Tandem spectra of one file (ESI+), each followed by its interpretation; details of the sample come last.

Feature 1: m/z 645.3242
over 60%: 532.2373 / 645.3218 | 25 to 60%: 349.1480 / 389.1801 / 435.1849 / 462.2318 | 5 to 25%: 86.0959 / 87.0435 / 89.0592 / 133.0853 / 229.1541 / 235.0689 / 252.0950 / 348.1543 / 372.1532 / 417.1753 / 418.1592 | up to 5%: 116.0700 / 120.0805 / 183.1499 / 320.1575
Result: C29H46N6NaO9+; most likely C29H46N6O9 as [M+Na]+. No structure assigned. Eluted at 6.0 min.

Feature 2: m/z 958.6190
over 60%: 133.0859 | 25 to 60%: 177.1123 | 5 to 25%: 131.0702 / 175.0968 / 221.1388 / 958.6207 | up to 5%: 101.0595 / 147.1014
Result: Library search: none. Formula: undetermined. By mass alone: 131.0702 C6H11O3+. Eluted at 6.0 min.

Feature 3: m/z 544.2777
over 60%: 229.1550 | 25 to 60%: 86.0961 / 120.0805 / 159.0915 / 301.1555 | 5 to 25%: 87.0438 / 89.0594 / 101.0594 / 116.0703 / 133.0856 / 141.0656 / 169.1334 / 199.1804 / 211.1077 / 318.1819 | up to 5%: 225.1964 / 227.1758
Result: Main product ions: 318.1819 C17H24N3O3+, 301.1555 C17H21N2O3+, 229.1550 C11H21N2O3+, 159.0915 C10H11N2+, 120.0805 C8H10N+, 86.0961 C5H12N+. Ion formula probably C27H38N5O7+. Eluted at 6.0 min.

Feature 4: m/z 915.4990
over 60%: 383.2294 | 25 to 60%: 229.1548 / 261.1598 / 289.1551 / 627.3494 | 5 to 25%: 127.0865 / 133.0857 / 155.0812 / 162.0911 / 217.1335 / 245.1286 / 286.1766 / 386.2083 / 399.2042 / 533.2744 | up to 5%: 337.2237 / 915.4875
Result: C48H67N8O10+; most likely C48H66N8O10 as [M+H]+. No structure assigned. Eluted at 6.0 min.

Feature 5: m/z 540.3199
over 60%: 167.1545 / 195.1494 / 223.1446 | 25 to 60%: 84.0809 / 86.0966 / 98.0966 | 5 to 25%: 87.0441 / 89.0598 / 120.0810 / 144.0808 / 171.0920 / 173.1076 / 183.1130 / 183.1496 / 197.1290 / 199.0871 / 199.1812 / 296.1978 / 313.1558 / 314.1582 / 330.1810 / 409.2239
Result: Ion formula probably C29H42N5O5+. Eluted at 6.1 min.

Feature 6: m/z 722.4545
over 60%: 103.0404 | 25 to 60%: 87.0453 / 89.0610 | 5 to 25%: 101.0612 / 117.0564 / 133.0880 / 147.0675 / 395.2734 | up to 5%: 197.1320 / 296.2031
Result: C32H68NO16+; most likely C32H64O16 as [M+NH4]+. No structure assigned. Eluted at 6.1 min.

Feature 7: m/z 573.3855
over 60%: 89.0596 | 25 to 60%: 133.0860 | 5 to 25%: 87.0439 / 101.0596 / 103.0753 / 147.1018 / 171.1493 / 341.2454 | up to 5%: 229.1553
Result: C27H57O12+; most likely C27H56O12 as [M+H]+. No structure assigned. Likely class: Organooxygen compounds. Eluted at 6.1 min.

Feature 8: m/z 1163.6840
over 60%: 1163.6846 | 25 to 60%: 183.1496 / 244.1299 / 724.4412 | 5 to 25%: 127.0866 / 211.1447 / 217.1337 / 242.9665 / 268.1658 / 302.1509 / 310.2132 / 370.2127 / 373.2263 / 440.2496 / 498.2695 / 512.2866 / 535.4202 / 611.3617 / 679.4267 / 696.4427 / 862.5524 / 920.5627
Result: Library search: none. Formula: undetermined. By mass alone: 127.0866 C6H11N2O+. Eluted at 6.1 min.

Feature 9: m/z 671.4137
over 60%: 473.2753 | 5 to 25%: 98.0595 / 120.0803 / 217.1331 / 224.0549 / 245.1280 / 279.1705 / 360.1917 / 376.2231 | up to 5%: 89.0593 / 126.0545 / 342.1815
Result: Tentatively CC(C)CC(NC(=O)C(Cc1ccccc1)NC(=O)C1CCCN1C(=O)C1CCCN1C(=O)C(NC(=O)C(N)C(C)C)C(C)C)C(=O)O or a related isomer (C35H54N6O7, [M+H]+). Likely class: Polypeptides. Eluted at 6.1 min.
Candidates for C35H54N6O7 [M+H]+, with the chance of each: CC(C)CC(NC(=O)C(Cc1ccccc1)NC(=O)C1CCCN1C(=O)C1CCCN1C(=O)C(NC(=O)C(N)C(C)C)C(C)C)C(=O)O 0.47 | CCC(C)C(NC(=O)C(Cc1ccccc1)NC(=O)C1CCCN1C(=O)C1CCCN1C(=O)C(NC(=O)C(N)C(C)C)C(C)C)C(=O)O (in silico) 0.03 | something else 0.50

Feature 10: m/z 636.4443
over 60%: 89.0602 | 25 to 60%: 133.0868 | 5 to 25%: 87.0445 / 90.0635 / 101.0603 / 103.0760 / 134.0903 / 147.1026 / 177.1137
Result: C29H64NO13+; most likely C29H60O13 as [M+NH4]+. No structure assigned. Likely class: Organooxygen compounds. What was isolated is the M+2 isotope of that ion. Eluted at 6.2 min.

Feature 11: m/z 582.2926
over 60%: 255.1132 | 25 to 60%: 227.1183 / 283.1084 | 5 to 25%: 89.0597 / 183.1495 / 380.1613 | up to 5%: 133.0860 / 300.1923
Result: Ion formula probably C29H44NO11+. A better scan would help confirm this. Much of the strong signal is not assigned to this ion. Eluted at 6.2 min.

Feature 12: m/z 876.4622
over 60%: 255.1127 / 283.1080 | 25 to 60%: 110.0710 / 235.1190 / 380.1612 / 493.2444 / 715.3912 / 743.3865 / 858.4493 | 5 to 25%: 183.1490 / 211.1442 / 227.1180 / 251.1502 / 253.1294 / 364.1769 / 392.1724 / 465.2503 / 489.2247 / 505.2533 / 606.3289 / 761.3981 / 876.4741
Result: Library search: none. Formula: undetermined. Losses from the precursor: H2O to 858.4493. By mass alone: 110.0710 C5H8N3+. Often a marker: 110.0710 (histidine immonium); isomers are possible. Eluted at 6.3 min.

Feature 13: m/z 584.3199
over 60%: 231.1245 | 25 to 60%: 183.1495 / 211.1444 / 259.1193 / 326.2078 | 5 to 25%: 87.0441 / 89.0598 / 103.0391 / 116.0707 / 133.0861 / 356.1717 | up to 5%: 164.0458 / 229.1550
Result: Peaks explained: 259.1193 C13H15N4O2+, 231.1245 C12H15N4O+, 183.1495 C10H19N2O+. Ion formula probably C29H42N7O6+. Eluted at 6.3 min.

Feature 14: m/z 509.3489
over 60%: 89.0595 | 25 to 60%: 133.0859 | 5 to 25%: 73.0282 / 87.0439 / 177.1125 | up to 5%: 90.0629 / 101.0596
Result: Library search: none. Ranked ion formulas (unconfirmed): C29H49O7+ (87% of fragment height). Top candidate: [M+H]+ of C29H48O7. By mass alone: 89.0595 C4H9O2+, 87.0439 C4H7O2+, 73.0282 C3H5O2+. Often a marker: 89.0595 (polyethylene glycol unit); isomers are possible. Eluted at 6.3 min.

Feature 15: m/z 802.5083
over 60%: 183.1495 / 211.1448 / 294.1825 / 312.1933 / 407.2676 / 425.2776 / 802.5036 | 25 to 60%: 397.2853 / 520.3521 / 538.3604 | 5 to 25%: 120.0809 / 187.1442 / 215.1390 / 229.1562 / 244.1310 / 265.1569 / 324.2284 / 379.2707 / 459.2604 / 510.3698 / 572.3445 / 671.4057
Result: Ion formula probably C41H68N7O9+. This ion alone may not settle the call. Eluted at 6.4 min.

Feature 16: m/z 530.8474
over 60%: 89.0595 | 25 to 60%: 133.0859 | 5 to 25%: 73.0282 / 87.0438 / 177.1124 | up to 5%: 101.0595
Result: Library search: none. Formula: undetermined. By mass alone: 89.0595 C4H9O2+, 87.0438 C4H7O2+, 73.0282 C3H5O2+. Often a marker: 89.0595 (polyethylene glycol unit); isomers are possible. Eluted at 6.4 min.

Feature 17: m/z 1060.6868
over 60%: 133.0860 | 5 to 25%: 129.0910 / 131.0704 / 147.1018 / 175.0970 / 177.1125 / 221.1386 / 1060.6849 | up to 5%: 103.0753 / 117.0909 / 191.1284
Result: Fragments: 177.1125 C8H17O4+, 147.1018 C7H15O3+, 131.0704 C6H11O3+. Ion formula probably C48H102NO23+. Eluted at 6.4 min.

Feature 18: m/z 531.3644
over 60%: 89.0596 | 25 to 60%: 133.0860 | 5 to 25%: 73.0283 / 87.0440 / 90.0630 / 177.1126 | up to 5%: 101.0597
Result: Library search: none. Formula: undetermined. By mass alone: 89.0596 C4H9O2+, 87.0440 C4H7O2+, 73.0283 C3H5O2+. Often a marker: 89.0596 (polyethylene glycol unit); isomers are possible. Eluted at 6.5 min.

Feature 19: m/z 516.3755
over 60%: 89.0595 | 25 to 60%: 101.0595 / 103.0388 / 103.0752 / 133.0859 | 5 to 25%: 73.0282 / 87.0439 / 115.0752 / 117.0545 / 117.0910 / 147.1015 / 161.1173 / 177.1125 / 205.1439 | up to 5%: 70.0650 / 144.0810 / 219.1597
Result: C24H54NO10+; most likely C24H50O10 as [M+NH4]+. No structure assigned. Likely class: Organooxygen compounds. Eluted at 6.5 min.

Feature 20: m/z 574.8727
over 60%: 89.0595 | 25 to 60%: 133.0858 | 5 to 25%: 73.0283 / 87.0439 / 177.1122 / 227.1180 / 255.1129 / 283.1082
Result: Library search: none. Formula: undetermined. By mass alone: 89.0595 C4H9O2+, 87.0439 C4H7O2+, 73.0283 C3H5O2+. Often a marker: 89.0595 (polyethylene glycol unit); isomers are possible. Eluted at 6.5 min.

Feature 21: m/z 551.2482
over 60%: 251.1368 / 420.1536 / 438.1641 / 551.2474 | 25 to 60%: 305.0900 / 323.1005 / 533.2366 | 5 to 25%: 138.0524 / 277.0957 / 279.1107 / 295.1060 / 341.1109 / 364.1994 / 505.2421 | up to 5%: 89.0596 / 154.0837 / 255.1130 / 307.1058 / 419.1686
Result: C27H36N4NaO7+; most likely C27H36N4O7 as [M+Na]+. No structure assigned. Eluted at 6.5 min.

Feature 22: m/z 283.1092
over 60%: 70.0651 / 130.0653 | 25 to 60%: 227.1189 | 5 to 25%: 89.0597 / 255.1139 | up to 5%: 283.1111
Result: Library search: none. Ranked ion formulas (unconfirmed): C16H15N2O3+ (82% of fragment height). By mass alone: 130.0653 C9H8N+, 89.0597 C4H9O2+, 70.0651 C4H8N+. Often a marker: 130.0653 (indole methylene), 70.0651 (proline immonium); isomers are possible. Eluted at 6.6 min.

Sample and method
Source: Escherichia coli
MS platform: Orbitrap ID-X
Method: Orbitrap ID-X LC-MS/MS
Extract: XAD resin
Dataset: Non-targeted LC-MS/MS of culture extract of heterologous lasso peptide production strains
